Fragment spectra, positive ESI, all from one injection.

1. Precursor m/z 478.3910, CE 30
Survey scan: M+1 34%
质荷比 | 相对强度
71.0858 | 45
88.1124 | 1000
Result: Best ion formula, uncertain: C29H52NO4+. (p = 0.74). RT 210 s.

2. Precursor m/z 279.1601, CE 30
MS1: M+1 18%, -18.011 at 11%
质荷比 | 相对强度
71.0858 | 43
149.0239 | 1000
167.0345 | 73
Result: Tentatively MEHP, CCCCC(CC)COC(=O)c1ccccc1C(=O)O (C16H22O4, [M+H]+). Class: Benzene and substituted derivatives. (p = 0.66). RT 210 s.
Chance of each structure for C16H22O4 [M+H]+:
  MEHP, CCCCC(CC)COC(=O)c1ccccc1C(=O)O, p=66%
  Octyl hydrogen phthalate, CCCCCCCCOC(=O)c1ccccc1C(=O)O, p=4%
  not listed, p=30%

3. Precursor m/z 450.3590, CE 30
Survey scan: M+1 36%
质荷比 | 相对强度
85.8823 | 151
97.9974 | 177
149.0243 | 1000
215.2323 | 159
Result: Best ion formula, uncertain: C27H48NO4+. Class: Benzene and substituted derivatives. A better scan would help confirm this. (p = 0.82). RT 210 s.

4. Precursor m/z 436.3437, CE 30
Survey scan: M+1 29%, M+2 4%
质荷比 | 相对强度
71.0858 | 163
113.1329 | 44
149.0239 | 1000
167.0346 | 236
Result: Peaks explained: 167.0346 C8H7O4+, 149.0239 C8H5O3+, 113.1329 C8H17+, 71.0858 C5H11+. Ion C26H46NO4+, likely [M+NH4]+ of C26H42O4; structure open. Class: Benzene and substituted derivatives. (p = 0.93). RT 210 s.
Chance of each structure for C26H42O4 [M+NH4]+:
  Dinonyl phthalate, CCCCCCCCCOC(=O)c1ccccc1C(=O)OCCCCCCCCC, p=11%
  Octyl decyl phthalate, CCCCCCCCCCOC(=O)c1ccccc1C(=O)OCCCCCCCC, p=5%
  1-O-heptyl 2-O-undecyl benzene-1,2-dicarboxylate, CCCCCCCCCCCOC(=O)c1ccccc1C(=O)OCCCCCCC, p=4%
  bis(2-ethylheptyl) benzene-1,2-dicarboxylate, CCCCCC(CC)COC(=O)c1ccccc1C(=O)OCC(CC)CCCCC, p=3%
  not listed, p=77%

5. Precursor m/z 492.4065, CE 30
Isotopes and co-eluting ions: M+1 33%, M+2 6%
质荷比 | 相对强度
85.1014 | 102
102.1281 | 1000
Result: Best ion formula, uncertain: C30H54NO4+. (p = 0.69). RT 211 s.

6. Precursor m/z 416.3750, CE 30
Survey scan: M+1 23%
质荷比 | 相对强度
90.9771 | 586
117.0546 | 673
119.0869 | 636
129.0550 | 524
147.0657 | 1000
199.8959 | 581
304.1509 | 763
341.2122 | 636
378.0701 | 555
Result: Fragment formulas: 147.0657 C6H11O4+, 117.0546 C5H9O3+. Best ion formula, uncertain: C24H50NO4+. RT 212 s.

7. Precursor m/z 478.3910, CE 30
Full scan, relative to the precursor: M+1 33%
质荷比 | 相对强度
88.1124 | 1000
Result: Best ion formula, uncertain: C29H52NO4+. (p = 0.81). RT 212 s.

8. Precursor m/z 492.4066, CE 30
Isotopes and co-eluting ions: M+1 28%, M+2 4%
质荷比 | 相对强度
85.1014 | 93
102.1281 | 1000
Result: Best ion formula, uncertain: C30H54NO4+. (p = 0.69). RT 214 s.

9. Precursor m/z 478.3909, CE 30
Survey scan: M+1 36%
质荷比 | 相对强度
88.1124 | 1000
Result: Best ion formula, uncertain: C29H52NO4+. (p = 0.74). RT 215 s.

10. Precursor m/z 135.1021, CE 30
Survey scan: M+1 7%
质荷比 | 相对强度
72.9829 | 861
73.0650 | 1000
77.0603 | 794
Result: Ion C6H15O3+, likely [M+H]+ of C6H14O3; structure open. (p = 0.77). RT 217 s.
Chance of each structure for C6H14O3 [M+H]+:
  2-(2-Ethoxyethoxy)ethanol, CCOCCOCCO, p=31%
  1-methoxy-2-(methoxymethoxy)propane, COCOC(C)COC, p=4%
  not listed, p=65%

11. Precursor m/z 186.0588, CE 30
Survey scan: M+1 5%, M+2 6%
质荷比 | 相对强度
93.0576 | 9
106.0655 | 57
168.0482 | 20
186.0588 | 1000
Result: Best ion formula, uncertain: C8H12NO2S+. This spectrum alone may not be enough to confirm it. (p = 0.73). RT 219 s.

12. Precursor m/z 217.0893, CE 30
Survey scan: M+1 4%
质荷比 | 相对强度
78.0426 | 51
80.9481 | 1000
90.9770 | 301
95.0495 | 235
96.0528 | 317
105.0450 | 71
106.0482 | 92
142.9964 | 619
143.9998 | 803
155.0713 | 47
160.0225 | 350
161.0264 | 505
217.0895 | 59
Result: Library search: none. No formula scored well. Mass differences fit C4H8 to 161.0264. By mass alone: 95.0495 C6H7O+. RT 219 s.

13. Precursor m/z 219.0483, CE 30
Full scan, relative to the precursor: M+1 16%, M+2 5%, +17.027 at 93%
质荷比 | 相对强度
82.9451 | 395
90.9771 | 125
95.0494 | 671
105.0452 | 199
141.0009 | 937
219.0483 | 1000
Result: Likely Diphenylsulfone, O=S(=O)(c1ccccc1)c1ccccc1 (C12H10O2S, [M+H]+). Class: Benzene and substituted derivatives. A better scan would help confirm this. (p = 0.85). RT 220 s.
Chance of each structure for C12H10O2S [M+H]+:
  Diphenylsulfone, O=S(=O)(c1ccccc1)c1ccccc1, p=85%
  not listed, p=15%

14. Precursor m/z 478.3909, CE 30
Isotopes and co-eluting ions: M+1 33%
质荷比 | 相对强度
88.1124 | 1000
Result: Best ion formula, uncertain: C29H52NO4+. (p = 0.81). RT 220 s.

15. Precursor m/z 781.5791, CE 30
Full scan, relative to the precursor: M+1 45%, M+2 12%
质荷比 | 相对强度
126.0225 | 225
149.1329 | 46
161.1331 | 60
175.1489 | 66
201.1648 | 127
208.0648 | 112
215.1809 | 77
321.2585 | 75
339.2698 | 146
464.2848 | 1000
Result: Ion C44H81N2O7S+, likely [M+NH4]+ of C44H77NO7S; structure open. (p = 0.76). RT 223 s.
Chance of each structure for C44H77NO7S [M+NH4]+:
  CCCCCCCCC=CCCCCCCCC(=O)OC1CCC2(C)C(CCC3C2CC(O)C2(C)C(C(C)CCC(=O)NCCS(=O)(=O)O)CCC32)C1, p=45%
  CCCCCCCCC=CCCCCCCCC(=O)OC1CCC2(C)C(C1)CC(O)C1C2CCC2(C)C(C(C)CCC(=O)NCCS(=O)(=O)O)CCC12 (in silico), p=6%
  not listed, p=49%

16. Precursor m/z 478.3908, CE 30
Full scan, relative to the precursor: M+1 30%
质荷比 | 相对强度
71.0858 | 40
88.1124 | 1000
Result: Fragment formulas: 88.1124 C5H14N+, 71.0858 C5H11+. Best ion formula, uncertain: C29H52NO4+. (p = 0.81). RT 223 s.

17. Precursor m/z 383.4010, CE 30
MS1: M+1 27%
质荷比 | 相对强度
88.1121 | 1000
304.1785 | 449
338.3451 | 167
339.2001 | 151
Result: Best ion formula, uncertain: C24H51N2O+. A better scan would help confirm this. (p = 0.78). RT 225 s.

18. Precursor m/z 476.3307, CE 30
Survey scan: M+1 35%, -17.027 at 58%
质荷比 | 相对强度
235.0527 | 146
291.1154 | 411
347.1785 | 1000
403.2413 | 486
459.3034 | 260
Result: Fragments: 459.3034 C28H44O3P+, 403.2413 C24H36O3P+, 347.1785 C20H28O3P+, 291.1154 C16H20O3P+. Best ion formula, uncertain: C28H47NO3P+. Class: Benzene and substituted derivatives. (p = 0.72). RT 225 s.
Chance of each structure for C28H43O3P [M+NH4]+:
  bis(2,4-ditert-butylphenyl) hydrogen phosphite, CC(C)(C)c1ccc(OP(O)Oc2ccc(C(C)(C)C)cc2C(C)(C)C)c(C(C)(C)C)c1, p=44%
  not listed, p=56%

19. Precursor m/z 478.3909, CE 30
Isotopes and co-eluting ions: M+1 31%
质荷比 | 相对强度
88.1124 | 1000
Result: Best ion formula, uncertain: C29H52NO4+. (p = 0.81). RT 226 s.

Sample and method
Sample origin: Homo sapiens
Instrument: Thermo Q Exactive Plus Orbitrap
Method: CSH, positive mode
Time: time point 16
Material: jejunum lumen supernatant
Sample: factor: Time point 16
Study: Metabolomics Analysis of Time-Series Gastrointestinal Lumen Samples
